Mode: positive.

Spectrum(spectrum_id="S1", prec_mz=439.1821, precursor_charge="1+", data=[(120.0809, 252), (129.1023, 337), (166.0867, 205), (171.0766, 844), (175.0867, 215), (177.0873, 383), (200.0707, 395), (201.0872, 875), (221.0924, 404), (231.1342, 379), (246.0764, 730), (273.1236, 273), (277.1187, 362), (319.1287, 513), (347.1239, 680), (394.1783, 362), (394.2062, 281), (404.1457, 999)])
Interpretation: Precursor loses H2O + NH3 to 404.1457. Small ions: 171.0766 C7H11N2O3+, 166.0867 C9H12NO2+, 129.1023 C6H13N2O+, 120.0809 C8H10N+. Often a marker: 120.0809 (phenylalanine immonium); isomers are possible. Ranked ion formulas (unconfirmed): C19H27N4O8+ 0.45. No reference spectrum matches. RT = 91 s

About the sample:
Organism: Mitsuaria sp. BK037
Instrument: Q Exactive
Sample metadata: method: C18 reverse phase, positive mode, Q Exactive; medium: R2A; material: culture supernatant; extract: methanol-water (1:1); strain: Mitsuaria sp. BK037
Title: Populus trees 153 microbial isolates
